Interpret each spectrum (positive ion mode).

{"SpectrumId": "F1", "PrecursorMz": 526.4316, "Charge": "1+", "mzs": [57.0707, 72.8846, 74.0971, 89.0602, 100.1114, 133.0858, 177.1122, 210.1499, 217.1582, 217.1838, 303.3198, 453.3437], "intensities": [7, 5, 48, 100, 6, 58, 9, 8, 14, 41, 12, 11], "annotation": ["C4H9+", "", "", "", "", "", "", "C12H20NO2+", "", "C15H23N+•", "", "C23H49O8+ loss of C4H11N"]}
ID: Ion formula probably C27H60NO8+. Estimated probability 0.62. RT 11.2 min.

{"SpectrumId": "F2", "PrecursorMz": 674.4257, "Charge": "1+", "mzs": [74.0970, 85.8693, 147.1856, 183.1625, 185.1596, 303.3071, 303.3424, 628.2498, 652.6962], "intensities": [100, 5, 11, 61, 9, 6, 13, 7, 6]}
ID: By mass alone: 74.0970 C4H12N+. Candidate ion formulas, none certain: C38H60NO9+, score 0.39. RT 11.2 min.

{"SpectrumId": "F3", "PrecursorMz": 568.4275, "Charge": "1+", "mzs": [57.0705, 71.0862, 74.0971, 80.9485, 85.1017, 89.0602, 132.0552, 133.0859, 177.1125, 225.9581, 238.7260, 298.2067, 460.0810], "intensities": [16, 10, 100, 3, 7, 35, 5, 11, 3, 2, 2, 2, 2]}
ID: By mass alone: 133.0859 C6H13O3+, 89.0602 C4H9O2+, 85.1017 C6H13+, 74.0971 C4H12N+, 71.0862 C5H11+, 57.0705 C4H9+. RT 11.4 min.

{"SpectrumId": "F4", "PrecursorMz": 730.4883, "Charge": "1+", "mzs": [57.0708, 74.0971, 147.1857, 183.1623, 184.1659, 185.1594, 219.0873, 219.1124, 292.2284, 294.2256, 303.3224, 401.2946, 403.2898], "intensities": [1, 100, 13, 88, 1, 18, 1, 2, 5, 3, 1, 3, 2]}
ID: Candidate ion formulas, none certain: C42H68NO9+, score 0.50. The first would be C42H67NO9 as [M+H]+. Under C42H68NO9+: fragments: 292.2284 C18H30NO2+, 74.0971 C4H12N+. RT 11.0 min.

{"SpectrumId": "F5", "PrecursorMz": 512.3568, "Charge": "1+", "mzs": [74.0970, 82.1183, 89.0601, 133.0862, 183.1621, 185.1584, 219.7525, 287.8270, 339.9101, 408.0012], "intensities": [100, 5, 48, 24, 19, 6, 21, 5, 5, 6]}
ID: By mass alone: 133.0862 C6H13O3+, 89.0601 C4H9O2+, 74.0970 C4H12N+. Candidate ion formulas, none certain: C28H50NO7+, score 0.21. RT 11.3 min.

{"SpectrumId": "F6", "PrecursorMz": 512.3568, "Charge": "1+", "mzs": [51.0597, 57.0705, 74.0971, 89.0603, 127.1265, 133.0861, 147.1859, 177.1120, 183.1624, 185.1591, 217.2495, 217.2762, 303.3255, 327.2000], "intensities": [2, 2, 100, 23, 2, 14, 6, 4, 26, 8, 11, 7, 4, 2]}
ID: By mass alone: 133.0861 C6H13O3+, 89.0603 C4H9O2+, 74.0971 C4H12N+. Candidate ion formulas, none certain: C28H50NO7+, score 0.22. RT 11.0 min.

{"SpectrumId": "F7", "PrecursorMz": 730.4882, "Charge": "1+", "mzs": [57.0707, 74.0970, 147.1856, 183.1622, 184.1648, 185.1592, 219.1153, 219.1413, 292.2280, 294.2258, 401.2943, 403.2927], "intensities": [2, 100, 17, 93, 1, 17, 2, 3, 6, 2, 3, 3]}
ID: By mass alone: 74.0970 C4H12N+. Candidate ion formulas, none certain: C42H68NO9+, score 0.45. RT 11.1 min.

{"SpectrumId": "F8", "PrecursorMz": 304.2998, "Charge": "1+", "mzs": [56.9397, 57.0705, 58.0657, 62.9823, 71.0860, 80.0500, 80.9483, 82.9454, 85.1012, 91.0547, 129.9872, 212.2366, 304.2997], "intensities": [1, 5, 6, 2, 2, 34, 6, 2, 1, 17, 3, 6, 100], "annotation": ["", "C4H9+", "C3H8N+", "", "C5H11+", "C5H6N+", "", "", "", "C7H7+", "", "", "precursor"]}
ID: Likely Benzododecinium, CCCCCCCCCCCC[N+](C)(C)Cc1ccccc1 or a close isomer (C21H38N, [M]+). Estimated probability 0.71. RT 11.4 min.
Ranked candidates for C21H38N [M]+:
Benzododecinium, CCCCCCCCCCCC[N+](C)(C)Cc1ccccc1 0.71
Cetylpyridinium, CCCCCCCCCCCCCCCC[n+]1ccccc1 0.06
not listed 0.23

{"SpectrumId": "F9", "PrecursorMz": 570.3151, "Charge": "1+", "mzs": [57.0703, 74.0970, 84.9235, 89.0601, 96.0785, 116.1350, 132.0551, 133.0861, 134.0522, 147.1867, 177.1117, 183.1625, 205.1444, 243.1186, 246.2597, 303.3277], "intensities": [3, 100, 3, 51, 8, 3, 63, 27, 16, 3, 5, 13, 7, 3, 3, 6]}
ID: By mass alone: 133.0861 C6H13O3+, 89.0601 C4H9O2+, 74.0970 C4H12N+. RT 11.1 min.

{"SpectrumId": "F10", "PrecursorMz": 436.3995, "Charge": "1+", "mzs": [57.0707, 59.0494, 64.0543, 71.0862, 74.0970, 85.0509, 87.0132, 89.0600, 133.0862, 154.1219, 172.1331, 246.7636, 303.3365], "intensities": [14, 5, 4, 7, 100, 4, 4, 6, 6, 25, 13, 5, 11], "annotation": ["C4H9+", "C3H7O+", "", "C5H11+", "", "", "", "", "", "", "C9H18NO2+", "", ""]}
ID: Composition C24H54NO5+; not identified further. Class: Organooxygen compounds. This scan alone may not settle the call. Estimated probability 0.97. RT 11.1 min.

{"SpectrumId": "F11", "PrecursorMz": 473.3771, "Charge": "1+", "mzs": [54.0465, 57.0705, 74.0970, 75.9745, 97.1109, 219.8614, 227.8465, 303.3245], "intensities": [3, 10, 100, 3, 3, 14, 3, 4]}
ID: By mass alone: 74.0970 C4H12N+, 57.0705 C4H9+. Candidate ion formulas, none certain: C26H53N2O3S+, score 0.18. RT 11.2 min.

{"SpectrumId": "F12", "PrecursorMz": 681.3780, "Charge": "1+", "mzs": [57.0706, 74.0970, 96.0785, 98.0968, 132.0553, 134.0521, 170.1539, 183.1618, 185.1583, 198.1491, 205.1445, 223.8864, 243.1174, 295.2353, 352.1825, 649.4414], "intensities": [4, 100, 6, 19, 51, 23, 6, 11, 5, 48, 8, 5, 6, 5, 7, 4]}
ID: By mass alone: 170.1539 C10H20NO+, 98.0968 C6H12N+, 74.0970 C4H12N+. RT 11.2 min.

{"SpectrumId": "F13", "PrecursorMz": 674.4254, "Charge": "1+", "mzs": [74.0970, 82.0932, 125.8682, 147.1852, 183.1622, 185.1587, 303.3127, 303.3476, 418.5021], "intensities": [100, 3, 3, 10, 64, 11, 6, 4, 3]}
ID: By mass alone: 74.0970 C4H12N+. Candidate ion formulas, none certain: C38H60NO9+, score 0.20. RT 11.1 min.

{"SpectrumId": "F14", "PrecursorMz": 526.4317, "Charge": "1+", "mzs": [50.9368, 57.0705, 71.0861, 74.0970, 89.0602, 100.1117, 107.0708, 133.0858, 177.1121, 327.1988, 453.3412], "intensities": [5, 10, 4, 71, 100, 6, 5, 48, 16, 9, 10], "annotation": ["", "C4H9+", "C5H11+", "", "", "", "C4H11O3+", "", "", "", ""]}
ID: Ion formula probably C27H60NO8+. Class: Organooxygen compounds. Estimated probability 0.62. RT 11.1 min.

{"SpectrumId": "F15", "PrecursorMz": 526.4314, "Charge": "1+", "mzs": [60.9280, 74.0971, 87.0445, 89.0602, 107.0716, 133.0859, 177.1121, 217.1555, 217.1820, 303.3301, 327.1996, 409.1685, 453.3443], "intensities": [3, 39, 6, 100, 4, 49, 10, 9, 24, 8, 6, 4, 5], "annotation": ["", "", "C4H7O2+", "", "", "", "", "", "", "", "", "", "C23H49O8+ loss of C4H11N"]}
ID: Ion formula probably C27H60NO8+. Class: Organooxygen compounds. Estimated probability 0.62. RT 11.0 min.

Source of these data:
Source given for the study: environmental samples
Acquired on: Q Exactive
Study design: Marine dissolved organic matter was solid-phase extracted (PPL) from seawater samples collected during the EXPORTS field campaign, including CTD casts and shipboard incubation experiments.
Setting: shipboard incubation experiment
Material: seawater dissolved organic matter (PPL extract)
Method: LC-MS/MS positive mode, Q Exactive
Dataset: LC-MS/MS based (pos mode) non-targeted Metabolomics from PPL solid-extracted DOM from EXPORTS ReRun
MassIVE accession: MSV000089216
